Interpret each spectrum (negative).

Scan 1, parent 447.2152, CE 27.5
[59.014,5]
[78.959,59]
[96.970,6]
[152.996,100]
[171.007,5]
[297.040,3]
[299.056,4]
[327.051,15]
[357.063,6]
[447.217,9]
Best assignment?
Likely the lipid LPA 18:3;O (C21H37O8P, [M-H]-).
Fragment ions: 447.217: C21H36O8P- (precursor); 171.007: C3H8O6P-; 152.996: C3H6O5P-; 96.970: H2O4P-; 78.959: O3P-; 59.014: C2H3O2-

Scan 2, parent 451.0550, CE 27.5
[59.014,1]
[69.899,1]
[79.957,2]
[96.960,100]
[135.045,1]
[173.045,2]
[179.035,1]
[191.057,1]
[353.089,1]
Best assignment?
Candidate ion formulas, none certain: C16H19O13S- (94% of fragment height). If right, neutral C16H20O13S, [M-H]-. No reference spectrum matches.

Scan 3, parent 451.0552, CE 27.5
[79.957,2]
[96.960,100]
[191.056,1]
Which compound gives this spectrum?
Tentative composition C16H19O13S-.
Fragment ions: 96.960: HO4S-
Ranked candidates for C16H20O13S [M-H]-: O=C(CC(OS(=O)(=O)O)c1ccc(O)c(O)c1)OC1CC(O)(C(=O)O)CC(O)C1O (in silico): 11%; other: 89%

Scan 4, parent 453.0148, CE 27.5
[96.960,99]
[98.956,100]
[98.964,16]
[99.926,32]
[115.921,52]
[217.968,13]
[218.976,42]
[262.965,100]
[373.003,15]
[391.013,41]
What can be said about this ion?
Reads as inorganic or metal-containing ion.

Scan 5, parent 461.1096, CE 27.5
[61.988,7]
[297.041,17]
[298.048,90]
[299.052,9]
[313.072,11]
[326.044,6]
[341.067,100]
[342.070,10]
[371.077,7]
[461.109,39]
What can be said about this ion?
[M-H]- of C22H22O11; probably Swertiajaponin, COc1cc2oc(-c3ccc(O)c(O)c3)cc(=O)c2c(O)c1C1OC(CO)C(O)C(O)C1O or a near isomer. Class: Flavonoids.
Fragment ions: 461.109: C22H21O11- (precursor); 371.077: C19H15O8- (loss of C3H6O3); 341.067: C18H13O7- (loss of C4H8O4); 313.072: C17H13O6- (loss of C5H8O5); 298.048: C16H10O6-•; 297.041: C16H9O6- (loss of C6H12O5)

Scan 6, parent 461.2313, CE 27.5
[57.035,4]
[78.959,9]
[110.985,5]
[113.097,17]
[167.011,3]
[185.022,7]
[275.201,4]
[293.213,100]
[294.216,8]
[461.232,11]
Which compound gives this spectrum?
Ion C22H38O8P-, likely [M-H]- of C22H39O8P; structure open. Class: Glycerophospholipids.
Fragment ions: 461.232: C22H38O8P- (precursor); 293.213: C18H29O3- (loss of C4H9O5P); 185.022: C4H10O6P-; 113.097: C7H13O-; 110.985: CH4O4P-; 78.959: O3P-
Ranked candidates for C22H39O8P [M-H]-: CCC=CCC1OC1CC=CCCCCCCCC(=O)OCC(O)COP(=O)(O)OC (in silico): 15%; CCCCCC(=O)C=CC=CCCCCCCCC(=O)OCC(O)COP(=O)(O)OC (in silico): 7%; other: 78%

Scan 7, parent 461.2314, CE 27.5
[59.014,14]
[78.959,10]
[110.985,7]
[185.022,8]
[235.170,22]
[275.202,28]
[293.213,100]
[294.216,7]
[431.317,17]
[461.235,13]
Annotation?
Candidate ion formulas, none certain: C22H38O8P- (73% of fragment height). If right, neutral C22H39O8P, [M-H]-. Assuming C22H38O8P-: fragment formulas: 293.213 C18H29O3-, 275.202 C18H27O2-, 235.170 C15H23O2-, 185.022 C4H10O6P-, 110.985 CH4O4P-, 78.959 O3P-, 59.014 C2H3O2-. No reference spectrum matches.

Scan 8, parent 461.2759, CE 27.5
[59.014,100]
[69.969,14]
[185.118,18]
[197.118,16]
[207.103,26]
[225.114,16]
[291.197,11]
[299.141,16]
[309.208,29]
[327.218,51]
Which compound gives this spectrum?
Tentative composition C23H41O9-.
Fragment ions: 327.218: C18H31O5- (loss of C5H10O4); 309.208: C18H29O4- (loss of C5H12O5); 225.114: C12H17O4-; 207.103: C12H15O3-; 197.118: C11H17O3-; 185.118: C10H17O3-; 59.014: C2H3O2-

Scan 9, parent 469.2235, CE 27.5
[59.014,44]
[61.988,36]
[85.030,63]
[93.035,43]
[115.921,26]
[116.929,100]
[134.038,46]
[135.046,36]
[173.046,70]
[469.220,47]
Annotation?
Fragments with one fitting formula: 173.046 C7H9O5-, 93.035 C6H5O-, 85.030 C4H5O2-, 59.014 C2H3O2-. No formula scored well. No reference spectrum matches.

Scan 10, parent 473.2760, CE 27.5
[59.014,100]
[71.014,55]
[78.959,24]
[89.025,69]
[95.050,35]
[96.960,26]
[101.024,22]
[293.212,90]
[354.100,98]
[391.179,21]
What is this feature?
Tentative composition C24H41O9-.
Fragment ions: 293.212: C18H29O3- (loss of C6H12O6); 101.024: C4H5O3-; 95.050: C6H7O-; 89.025: C3H5O3-; 71.014: C3H3O2-; 59.014: C2H3O2-

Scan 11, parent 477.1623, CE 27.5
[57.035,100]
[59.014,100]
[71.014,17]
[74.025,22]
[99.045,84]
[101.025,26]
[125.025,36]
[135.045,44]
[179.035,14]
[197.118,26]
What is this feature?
Ion C20H29O13-, likely [M-H]- of C20H30O13; structure open.
Fragment ions: 197.118: C11H17O3-; 179.035: C9H7O4-; 135.045: C8H7O2-; 125.025: C6H5O3-; 101.025: C4H5O3-; 99.045: C5H7O2-; 71.014: C3H3O2-; 59.014: C2H3O2-; 57.035: C3H5O-

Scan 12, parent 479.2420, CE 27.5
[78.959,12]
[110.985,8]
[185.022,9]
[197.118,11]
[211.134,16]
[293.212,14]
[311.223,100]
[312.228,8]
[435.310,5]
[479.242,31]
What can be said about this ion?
Ion C22H40O9P-, likely [M-H]- of C22H41O9P; structure open.
Fragment ions: 479.242: C22H40O9P- (precursor); 311.223: C18H31O4- (loss of C4H9O5P); 293.212: C18H29O3- (loss of C4H11O6P); 211.134: C12H19O3-; 197.118: C11H17O3-; 185.022: C4H10O6P-; 110.985: CH4O4P-; 78.959: O3P-
Ranked candidates for C22H41O9P [M-H]-: CCCCCC1OC1CC1OC1CCCCCCCC(=O)OCC(O)COP(=O)(O)OC (in silico): 15%; other: 85%

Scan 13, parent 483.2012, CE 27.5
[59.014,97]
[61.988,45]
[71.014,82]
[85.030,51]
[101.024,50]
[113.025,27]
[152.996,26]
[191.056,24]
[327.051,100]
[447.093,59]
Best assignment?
Fragments with one fitting formula: 113.025 C5H5O3-, 101.024 C4H5O3-, 85.030 C4H5O2-, 71.014 C3H3O2-, 59.014 C2H3O2-. No formula scored well. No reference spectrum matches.

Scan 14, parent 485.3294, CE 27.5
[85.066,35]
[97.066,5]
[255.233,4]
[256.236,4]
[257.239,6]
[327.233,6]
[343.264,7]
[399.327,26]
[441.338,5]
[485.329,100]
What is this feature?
Fragments with one fitting formula: 97.066 C6H9O-, 85.066 C5H9O-. No formula scored well. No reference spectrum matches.

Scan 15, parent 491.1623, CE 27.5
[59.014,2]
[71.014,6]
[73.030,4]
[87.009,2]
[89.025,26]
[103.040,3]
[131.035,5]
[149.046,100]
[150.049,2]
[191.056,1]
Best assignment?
Fragments with one fitting formula: 149.046 C5H9O5-, 89.025 C3H5O3-, 71.014 C3H3O2-. Candidate ion formulas, none certain: C30H23N2O5- (91% of fragment height). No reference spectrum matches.

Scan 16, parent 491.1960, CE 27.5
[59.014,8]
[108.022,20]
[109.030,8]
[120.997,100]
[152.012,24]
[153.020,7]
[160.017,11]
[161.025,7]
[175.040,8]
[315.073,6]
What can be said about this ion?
Tentative composition C22H35O10S-.
Fragment ions: 315.073: C13H15O9- (loss of C9H20OS); 175.040: C10H7O3-; 161.025: C9H5O3-; 153.020: C7H5O4-; 152.012: C7H4O4-•; 120.997: C3H5O3S-; 109.030: C6H5O2-; 108.022: C6H4O2-•; 59.014: C2H3O2-

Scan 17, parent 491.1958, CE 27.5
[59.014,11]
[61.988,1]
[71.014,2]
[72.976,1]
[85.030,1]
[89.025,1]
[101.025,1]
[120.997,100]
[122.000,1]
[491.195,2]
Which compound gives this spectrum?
Ion C22H35O10S-, likely [M-H]- of C22H36O10S; structure open.
Fragment ions: 491.195: C22H35O10S- (precursor); 120.997: C3H5O3S-; 59.014: C2H3O2-

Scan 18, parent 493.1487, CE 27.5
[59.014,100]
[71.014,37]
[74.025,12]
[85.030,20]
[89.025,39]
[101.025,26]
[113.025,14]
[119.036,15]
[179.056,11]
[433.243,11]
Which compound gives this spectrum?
Tentative composition C21H30ClO11-.
Fragment ions: 179.056: C6H11O6-; 119.036: C4H7O4-; 113.025: C5H5O3-; 101.025: C4H5O3-; 89.025: C3H5O3-; 85.030: C4H5O2-; 71.014: C3H3O2-; 59.014: C2H3O2-

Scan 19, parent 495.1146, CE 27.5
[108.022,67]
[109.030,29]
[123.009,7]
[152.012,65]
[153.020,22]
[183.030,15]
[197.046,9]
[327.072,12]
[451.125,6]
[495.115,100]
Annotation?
[M-H]- of C22H24O13; a weak lead is COc1cc(C(=O)OCC2OC(Oc3ccc(O)c(C(=O)O)c3)C(O)C(O)C2O)cc(OC)c1O or something close to it. Class: Tannins.
Fragment ions: 495.115: C22H23O13- (precursor); 451.125: C21H23O11- (loss of CO2); 327.072: C14H15O9- (loss of C8H8O4); 197.046: C9H9O5-; 183.030: C8H7O5-; 153.020: C7H5O4-; 152.012: C7H4O4-•; 109.030: C6H5O2-; 108.022: C6H4O2-•
Ranked candidates for C22H24O13 [M-H]-: COc1cc(C(=O)OCC2OC(Oc3ccc(O)c(C(=O)O)c3)C(O)C(O)C2O)cc(OC)c1O: 62%; other: 38%

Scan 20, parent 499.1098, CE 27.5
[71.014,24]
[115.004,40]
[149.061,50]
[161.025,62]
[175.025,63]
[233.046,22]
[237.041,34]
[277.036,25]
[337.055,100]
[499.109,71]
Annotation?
Ion C21H23O14-, likely [M-H]- of C21H24O14; structure open.
Fragment ions: 499.109: C21H23O14- (precursor); 277.036: C13H9O7-; 237.041: C11H9O6-; 233.046: C12H9O5-; 175.025: C6H7O6-; 161.025: C9H5O3-; 149.061: C9H9O2-; 115.004: C4H3O4-; 71.014: C3H3O2-

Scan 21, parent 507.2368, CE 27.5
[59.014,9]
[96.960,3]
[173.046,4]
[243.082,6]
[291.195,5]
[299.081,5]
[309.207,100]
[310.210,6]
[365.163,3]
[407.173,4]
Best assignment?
Ion C24H40ClO9-, likely [M+Cl]- of C24H40O9; structure open.
Fragment ions: 309.207: C18H29O4- (loss of C6H11ClO5); 243.082: C18H11O-; 173.046: C7H9O5-; 59.014: C2H3O2-

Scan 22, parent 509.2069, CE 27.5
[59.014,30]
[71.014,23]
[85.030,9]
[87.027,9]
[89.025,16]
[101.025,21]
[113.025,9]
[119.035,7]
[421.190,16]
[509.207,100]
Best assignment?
Fragments with one fitting formula: 119.035 C4H7O4-, 113.025 C5H5O3-, 101.025 C4H5O3-, 89.025 C3H5O3-, 85.030 C4H5O2-, 71.014 C3H3O2-, 59.014 C2H3O2-. Candidate ion formulas, none certain: C22H37O11S- (94% of fragment height). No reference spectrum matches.

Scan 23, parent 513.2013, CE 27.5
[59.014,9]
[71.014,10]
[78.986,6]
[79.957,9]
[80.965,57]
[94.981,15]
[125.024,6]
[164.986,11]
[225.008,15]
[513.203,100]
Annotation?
Tentatively the lipid SQDG 12:0 (C21H38O12S, [M-H]-).
Fragment ions: 513.203: C21H37O12S- (precursor); 225.008: C6H9O7S-; 164.986: C4H5O5S-; 125.024: C6H5O3-; 94.981: CH3O3S-; 80.965: HO3S-; 78.986: CH3O2S-; 71.014: C3H3O2-; 59.014: C2H3O2-

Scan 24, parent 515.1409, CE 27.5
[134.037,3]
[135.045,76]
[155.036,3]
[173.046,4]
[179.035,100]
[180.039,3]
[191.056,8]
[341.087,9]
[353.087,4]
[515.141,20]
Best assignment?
[M-H]- of C22H28O14; a weak lead is O=C(C=Cc1ccc(OC2OC(CO)C(O)C(O)C2O)c(O)c1)OC1CC(O)(C(=O)O)CC(O)C1O or something close to it.
Fragment ions: 515.141: C22H27O14- (precursor); 353.087: C16H17O9- (loss of C6H10O5); 191.056: C7H11O6-; 179.035: C9H7O4-; 173.046: C7H9O5-; 135.045: C8H7O2-
Ranked candidates for C22H28O14 [M-H]-: O=C(C=Cc1ccc(OC2OC(CO)C(O)C(O)C2O)c(O)c1)OC1CC(O)(C(=O)O)CC(O)C1O: 9%; 4-O-(4-O-glucopyranosylcaffeoyl)quinic acid, O=C(C=Cc1ccc(OC2OC(CO)C(O)C(O)C2O)c(O)c1)OC1C(O)CC(O)(C(=O)O)CC1O: 9%; other: 82%

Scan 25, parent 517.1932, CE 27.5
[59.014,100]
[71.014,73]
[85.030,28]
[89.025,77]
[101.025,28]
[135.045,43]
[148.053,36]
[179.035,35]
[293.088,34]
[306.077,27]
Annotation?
Ion C23H33O13-, likely [M+HCOO]- of C22H32O11; structure open.
Fragment ions: 293.088: C11H17O9-; 179.035: C9H7O4-; 148.053: C9H8O2-•; 135.045: C8H7O2-; 101.025: C4H5O3-; 89.025: C3H5O3-; 85.030: C4H5O2-; 71.014: C3H3O2-; 59.014: C2H3O2-

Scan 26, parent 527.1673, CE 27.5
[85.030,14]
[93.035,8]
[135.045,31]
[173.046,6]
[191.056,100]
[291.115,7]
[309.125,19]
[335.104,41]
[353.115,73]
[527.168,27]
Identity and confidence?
Candidate ion formulas, none certain: C26H27N2O10- (88% of fragment height). If right, neutral C26H28N2O10, [M-H]-. Assuming C26H27N2O10-: assigned ions: 353.115 C19H17N2O5-, 335.104 C19H15N2O4-, 309.125 C18H17N2O3-, 291.115 C18H15N2O2-, 191.056 C7H11O6-, 173.046 C7H9O5-, 135.045 C8H7O2-, 93.035 C6H5O-, 85.030 C4H5O2-. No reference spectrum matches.

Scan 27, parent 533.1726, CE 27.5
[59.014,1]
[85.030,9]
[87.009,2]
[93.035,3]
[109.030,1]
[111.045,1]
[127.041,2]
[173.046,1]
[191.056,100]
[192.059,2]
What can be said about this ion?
Tentative composition C19H33O17-.
Fragment ions: 191.056: C7H11O6-; 85.030: C4H5O2-

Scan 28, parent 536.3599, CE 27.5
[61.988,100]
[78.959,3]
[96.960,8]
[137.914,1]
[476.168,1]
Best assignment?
Tentative composition C30H50NO7-.

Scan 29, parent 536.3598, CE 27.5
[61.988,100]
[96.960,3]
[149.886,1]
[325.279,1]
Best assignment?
Tentative composition C30H50NO7-.

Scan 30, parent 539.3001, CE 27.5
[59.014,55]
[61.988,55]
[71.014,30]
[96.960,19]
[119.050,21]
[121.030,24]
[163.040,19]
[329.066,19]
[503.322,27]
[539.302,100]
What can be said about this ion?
Fragments with one fitting formula: 71.014 C3H3O2-, 59.014 C2H3O2-. No formula scored well. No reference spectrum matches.

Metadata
Organism listed for the study: Phyllostachys edulis
Mass spectrometer: Q Exactive
Project: Reference metabolome of Phyllostachys edulis, several tissues, redundant spectra removed
